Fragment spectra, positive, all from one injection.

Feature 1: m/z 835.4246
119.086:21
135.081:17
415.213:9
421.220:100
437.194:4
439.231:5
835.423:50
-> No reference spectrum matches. No formula scored well. By mass alone: 135.081 C9H11O+, 119.086 C9H11+. tR 0.7 min.

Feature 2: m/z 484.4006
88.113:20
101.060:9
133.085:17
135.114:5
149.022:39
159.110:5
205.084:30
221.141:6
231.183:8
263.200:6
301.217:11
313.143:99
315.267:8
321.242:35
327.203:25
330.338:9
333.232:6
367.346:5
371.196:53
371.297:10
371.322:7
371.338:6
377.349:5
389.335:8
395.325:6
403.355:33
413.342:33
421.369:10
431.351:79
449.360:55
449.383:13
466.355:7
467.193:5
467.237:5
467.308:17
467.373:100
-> Tentative composition C28H54NO5+. tR 1.1 min.
Peak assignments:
- 467.373 C28H51O5+ loss of NH3
- 449.383 C28H51NO3+•
- 449.360 C28H49O4+ loss of H2O + NH3
- 431.351 C28H47O3+ loss of 2 H2O + NH3
- 421.369 C27H49O3+ loss of CH5NO2
- 413.342 C28H45O2+ loss of H9NO3
- 403.355 C27H47O2+ loss of CH7NO3
- 330.338 C20H44NO2+ loss of C8H10O3
- 263.200 C17H27O2+
- 205.084 C12H13O3+
- 149.022 C8H5O3+
- 101.060 C5H9O2+

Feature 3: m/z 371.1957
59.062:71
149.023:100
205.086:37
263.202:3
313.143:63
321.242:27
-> Tentative composition C21H27N2O4+. This ion alone may not settle the call. tR 1.1 min.
Peak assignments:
- 313.143 C19H21O4+ loss of C2H6N2
- 205.086 C12H13O3+ loss of C9H14N2O
- 149.023 C8H5O3+

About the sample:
Run type: pooled QC
Method: QTOF positive mode
Dataset: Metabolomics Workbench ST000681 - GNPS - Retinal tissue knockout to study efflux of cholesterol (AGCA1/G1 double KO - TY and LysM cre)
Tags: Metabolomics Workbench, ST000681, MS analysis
